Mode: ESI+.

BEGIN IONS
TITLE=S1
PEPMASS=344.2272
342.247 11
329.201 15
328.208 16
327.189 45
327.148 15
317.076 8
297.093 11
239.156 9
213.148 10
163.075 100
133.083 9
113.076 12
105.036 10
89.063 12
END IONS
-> Ion formula C14H34NO8+; adduct and structure open. This scan alone may not settle the call. Retention 138 s.

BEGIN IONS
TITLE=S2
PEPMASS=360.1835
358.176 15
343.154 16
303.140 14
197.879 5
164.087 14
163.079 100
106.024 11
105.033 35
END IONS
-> Ion formula C20H26NO5+; adduct and structure open. This scan alone may not settle the call. Some main peaks are unassigned, so the spectrum may be mixed. Retention 141 s.

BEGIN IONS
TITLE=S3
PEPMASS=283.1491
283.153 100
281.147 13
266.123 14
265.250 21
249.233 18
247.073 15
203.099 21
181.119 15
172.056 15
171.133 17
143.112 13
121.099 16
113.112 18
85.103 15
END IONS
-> Precursor loses NH3 to 266.123, C6H10O5 to 121.099. Fragments with one fitting formula: 85.103 C6H13+. Retention 145 s.

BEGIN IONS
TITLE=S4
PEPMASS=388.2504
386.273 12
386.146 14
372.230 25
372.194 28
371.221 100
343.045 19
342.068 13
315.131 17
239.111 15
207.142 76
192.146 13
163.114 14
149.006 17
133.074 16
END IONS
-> Tentative composition C16H38NO9+. This scan alone may not settle the call. Some main peaks are unassigned, so the spectrum may be mixed. Retention 145 s.

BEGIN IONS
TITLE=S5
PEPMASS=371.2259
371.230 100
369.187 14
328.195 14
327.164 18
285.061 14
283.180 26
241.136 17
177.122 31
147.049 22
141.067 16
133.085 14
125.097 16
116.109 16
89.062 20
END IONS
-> Tentative composition C16H35O9+. This scan alone may not settle the call. Retention 147 s.

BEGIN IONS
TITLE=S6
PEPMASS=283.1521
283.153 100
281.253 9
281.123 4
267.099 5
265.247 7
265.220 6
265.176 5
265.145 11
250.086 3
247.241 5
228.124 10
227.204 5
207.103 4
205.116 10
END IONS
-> Tentative composition C15H23O5+. This scan alone may not settle the call. Retention 149 s.

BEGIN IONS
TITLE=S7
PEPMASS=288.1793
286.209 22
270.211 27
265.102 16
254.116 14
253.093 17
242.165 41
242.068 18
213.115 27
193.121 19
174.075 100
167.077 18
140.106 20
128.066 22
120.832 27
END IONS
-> Ion formula C14H26NO5+; adduct and structure open. This scan alone may not settle the call. Retention 152 s.

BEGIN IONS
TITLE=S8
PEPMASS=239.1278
239.124 11
223.139 7
222.118 9
182.127 13
169.198 8
164.069 11
163.077 100 C10H11O2+ (loss of C3H8O2)
145.950 10
132.995 4
109.099 5
101.019 4
101.008 4
END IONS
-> Likely formula C13H18O4 ([M+H]+, ion C13H19O4+). Class: Benzene and substituted derivatives. This scan alone may not settle the call. (p = 0.93). Retention 154 s.
Candidates for C13H18O4 [M+H]+, with the chance of each: 0.30 1-(2-hydroxypropoxy)propan-2-yl benzoate, CC(O)COCC(C)OC(=O)c1ccccc1; 0.11 3-(3-hydroxypropoxy)propyl benzoate, O=C(OCCCOCCCO)c1ccccc1; 0.05 2-(2-hydroxypropoxy)propyl benzoate, CC(O)COC(C)COC(=O)c1ccccc1; 0.05 1-(1-hydroxypropan-2-yloxy)propan-2-yl benzoate, CC(CO)OCC(C)OC(=O)c1ccccc1; 0.03 2-(1-hydroxypropan-2-yloxy)propyl benzoate, CC(CO)OC(C)COC(=O)c1ccccc1; 0.46 something else

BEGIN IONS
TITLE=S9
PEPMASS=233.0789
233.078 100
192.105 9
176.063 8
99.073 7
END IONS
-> Tentative composition C11H14NaO4+. This scan alone may not settle the call. Retention 155 s.

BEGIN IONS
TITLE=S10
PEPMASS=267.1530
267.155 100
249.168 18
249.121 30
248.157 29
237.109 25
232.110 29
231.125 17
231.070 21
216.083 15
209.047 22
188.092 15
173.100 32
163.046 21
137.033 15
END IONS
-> Tentative composition C13H24NaO4+. This scan alone may not settle the call. Retention 157 s.

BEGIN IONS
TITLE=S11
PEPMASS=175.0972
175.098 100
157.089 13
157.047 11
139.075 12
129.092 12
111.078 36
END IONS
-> Likely formula C8H14O4 ([M+H]+, ion C8H15O4+). Retention 158 s.

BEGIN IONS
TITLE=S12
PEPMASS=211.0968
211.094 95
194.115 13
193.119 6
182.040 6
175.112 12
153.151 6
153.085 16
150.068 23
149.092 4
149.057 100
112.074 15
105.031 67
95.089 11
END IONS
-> Ion formula C11H15O4+; adduct and structure open. This scan alone may not settle the call. Retention 160 s.

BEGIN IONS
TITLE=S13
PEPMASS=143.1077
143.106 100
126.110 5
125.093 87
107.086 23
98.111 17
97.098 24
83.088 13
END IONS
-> Tentative composition C8H15O2+. This scan alone may not settle the call. Some main peaks are unassigned, so the spectrum may be mixed. Retention 163 s.

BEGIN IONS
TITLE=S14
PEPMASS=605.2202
605.220 100 C28H38NaO13+ (precursor)
567.349 4
485.184 5 C26H29O9+ (loss of C2H9NaO4)
445.134 7
444.650 4
444.130 5
371.053 5
366.151 11
366.116 5
365.135 24 C20H22NaO5+
337.102 11
261.117 6
249.107 4 C12H18NaO4+
186.128 5
END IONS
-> [M+Na]+ of C28H38O13; a weak lead is Lyoniresinol 9'-glucoside, COc1cc(C2c3c(cc(OC)c(O)c3OC)CC(CO)C2COC2OC(CO)C(O)C(O)C2O)cc(OC)c1O or something close to it. This scan alone may not settle the call. (p = 0.52). Retention 164 s.
Candidates for C28H38O13 [M+Na]+, with the chance of each: 0.52 Lyoniresinol 9'-glucoside, COc1cc(C2c3c(cc(OC)c(O)c3OC)CC(CO)C2COC2OC(CO)C(O)C(O)C2O)cc(OC)c1O; 0.48 something else

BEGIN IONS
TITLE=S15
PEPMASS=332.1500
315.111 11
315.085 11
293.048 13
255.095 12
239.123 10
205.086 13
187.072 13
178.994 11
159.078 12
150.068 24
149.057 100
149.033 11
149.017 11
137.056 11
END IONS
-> Ion formula C18H22NO5+; adduct and structure open. This scan alone may not settle the call. Some main peaks are unassigned, so the spectrum may be mixed. Retention 164 s.

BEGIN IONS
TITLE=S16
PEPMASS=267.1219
265.248 4
265.118 5
250.114 14
249.115 100 C14H17O4+ (loss of H2O)
249.060 7
237.135 4
220.105 6
219.097 4
209.103 5
189.089 9 C12H13O2+ (loss of C2H6O3)
187.077 6 C12H11O2+ (loss of C2H8O3)
159.081 8 C11H11O+ (loss of C3H8O4)
131.089 5
110.105 5
END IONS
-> Tentative composition C14H19O5+. Possibly formed in the source. (p = 0.78). Retention 164 s.

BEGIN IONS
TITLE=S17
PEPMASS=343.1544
327.184 5
325.102 4
324.139 10
263.034 4
257.032 5
195.087 5
194.198 6
181.118 6
181.048 6 C9H9O4+ (loss of C11H14O)
165.081 6
164.082 12
163.076 100 C10H11O2+ (loss of C10H12O3)
158.067 6
105.034 15 C7H5O+
END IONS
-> [M+H]+ of C20H22O5; probably Di(propylene glycol) dibenzoate, CC(COCC(C)OC(=O)c1ccccc1)OC(=O)c1ccccc1 or a near isomer. (p = 0.75). Retention 168 s.
Candidates for C20H22O5 [M+H]+, with the chance of each: 0.43 Di(propylene glycol) dibenzoate, CC(COCC(C)OC(=O)c1ccccc1)OC(=O)c1ccccc1; 0.09 2-(2-benzoyloxypropoxy)propyl benzoate, CC(COC(=O)c1ccccc1)OCC(C)OC(=O)c1ccccc1; 0.06 3-(3-benzoyloxypropoxy)propyl benzoate, O=C(OCCCOCCCOC(=O)c1ccccc1)c1ccccc1; 0.42 something else

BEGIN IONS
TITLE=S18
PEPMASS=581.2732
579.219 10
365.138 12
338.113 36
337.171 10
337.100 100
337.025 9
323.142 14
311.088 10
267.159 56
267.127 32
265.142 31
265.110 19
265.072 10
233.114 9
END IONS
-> Tentative composition C31H42NaO9+. This scan alone may not settle the call. Some main peaks are unassigned, so the spectrum may be mixed. Retention 169 s.

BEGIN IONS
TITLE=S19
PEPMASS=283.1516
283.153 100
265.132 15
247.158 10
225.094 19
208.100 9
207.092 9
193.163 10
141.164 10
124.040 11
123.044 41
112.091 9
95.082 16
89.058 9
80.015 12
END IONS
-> Tentative composition C15H23O5+. This scan alone may not settle the call. Retention 171 s.

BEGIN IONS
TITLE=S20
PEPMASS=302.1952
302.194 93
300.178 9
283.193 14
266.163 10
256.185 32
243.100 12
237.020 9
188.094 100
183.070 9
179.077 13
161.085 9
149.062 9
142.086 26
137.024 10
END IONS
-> Ion formula C15H28NO5+; adduct and structure open. This scan alone may not settle the call. Some main peaks are unassigned, so the spectrum may be mixed. Retention 173 s.

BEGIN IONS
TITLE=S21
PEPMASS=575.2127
366.133 18
365.137 100 C20H22NaO5+
365.083 17
365.041 9
339.109 10 C16H19O8+
338.112 16
337.108 75
337.046 18
300.978 8 C8H6NaO11+
289.090 8
261.105 17
261.087 18 C16H14NaO2+
234.090 9
166.082 10
END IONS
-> Tentative composition C27H36NaO12+. This scan alone may not settle the call. (p = 0.53). Retention 174 s.

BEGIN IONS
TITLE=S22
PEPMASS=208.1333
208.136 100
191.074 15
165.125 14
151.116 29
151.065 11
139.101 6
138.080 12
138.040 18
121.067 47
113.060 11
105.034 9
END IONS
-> Ion formula C12H18NO2+; adduct and structure open. This scan alone may not settle the call. Retention 175 s.

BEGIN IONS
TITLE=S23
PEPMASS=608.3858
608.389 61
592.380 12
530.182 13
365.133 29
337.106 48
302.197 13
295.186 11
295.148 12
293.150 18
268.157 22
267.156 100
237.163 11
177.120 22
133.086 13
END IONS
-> Tentative composition C26H58NO14+. This scan alone may not settle the call. Some main peaks are unassigned, so the spectrum may be mixed. Retention 177 s.

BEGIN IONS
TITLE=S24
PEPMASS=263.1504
247.148 5
246.143 15
246.120 4
245.139 82 C12H21O5+ (loss of H2O)
228.145 7
228.123 4
227.128 100 C12H19O4+ (loss of 2 H2O)
209.155 8
190.108 6
189.115 47
171.103 16 C9H15O3+ (loss of C3H8O3)
151.116 5
125.096 11 C8H13O+ (loss of C4H10O5)
97.099 5
END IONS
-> Likely formula C12H22O6 ([M+H]+, ion C12H23O6+). Class: Hydroxy acids and derivatives. This scan alone may not settle the call. (p = 0.92). Retention 179 s.

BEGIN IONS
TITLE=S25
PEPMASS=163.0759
163.076 100 C10H11O2+ (precursor)
154.989 7
113.965 12
105.035 34 C7H5O+ (loss of C3H6O)
77.875 3
END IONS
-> Tentative composition C10H11O2+. (p = 0.60). Retention 182 s.
Candidates for C10H10O2 [M+H]+, with the chance of each: 0.30 Benzoylacetone, CC(=O)CC(=O)c1ccccc1; 0.04 1-(7-methoxycyclohepta-1,3,4,6-tetraen-1-yl)ethanone, COC1=CC=C=CC=C1C(C)=O; 0.04 Allyl benzoate, C=CCOC(=O)c1ccccc1; 0.62 something else

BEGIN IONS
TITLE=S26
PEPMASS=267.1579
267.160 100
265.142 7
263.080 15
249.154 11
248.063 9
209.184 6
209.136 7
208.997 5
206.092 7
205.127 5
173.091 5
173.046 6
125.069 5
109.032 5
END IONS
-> Ion formula C15H23O4+; adduct and structure open. This scan alone may not settle the call. Retention 185 s.

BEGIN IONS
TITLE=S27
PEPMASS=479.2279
317.163 14 C15H25O7+ (loss of C10H10O2)
305.142 9 C17H21O5+ (loss of C8H14O4)
300.174 12
299.166 22 C19H23O3+ (loss of C6H12O6)
299.149 21 C15H23O6+ (loss of C10H12O3)
282.157 26
281.151 88 C19H21O2+ (loss of C6H14O7)
191.106 11 C12H15O2+
187.109 37
133.068 12
133.011 13
121.068 11
108.052 11
107.049 100 C7H7O+
END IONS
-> [M+H]+ of C25H34O9; a weak lead is OCC1OC(OC(CCc2ccc(O)cc2)CC(O)CCc2ccc(O)cc2)C(O)C(O)C1O or something close to it. This scan alone may not settle the call. (p = 0.50). Retention 189 s.
Candidates for C25H34O9 [M+H]+, with the chance of each: 0.26 OCC1OC(OC(CCc2ccc(O)cc2)CC(O)CCc2ccc(O)cc2)C(O)C(O)C1O; 0.03 OCC1OC(OC(CCc2ccc(O)cc2)C(O)CCCc2ccc(O)cc2)C(O)C(O)C1O; 0.71 something else

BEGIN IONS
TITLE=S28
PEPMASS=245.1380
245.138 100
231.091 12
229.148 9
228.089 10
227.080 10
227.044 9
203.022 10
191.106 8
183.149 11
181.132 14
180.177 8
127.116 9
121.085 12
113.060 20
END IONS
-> Tentative composition C12H21O5+. This scan alone may not settle the call. Retention 193 s.

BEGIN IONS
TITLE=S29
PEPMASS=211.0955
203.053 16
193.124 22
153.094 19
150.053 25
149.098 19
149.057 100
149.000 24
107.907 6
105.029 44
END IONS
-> Tentative composition C11H15O4+. Some main peaks are unassigned, so the spectrum may be mixed. Retention 194 s.

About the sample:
Organism or sample type: Homo sapiens
MS platform: maXis
Sample: clinical group: deceased; method: reverse phase C18, positive ESI, maXis II; material: skin swab; extract: 80% methanol; treatment: decomposition of donor body outdoors
Project: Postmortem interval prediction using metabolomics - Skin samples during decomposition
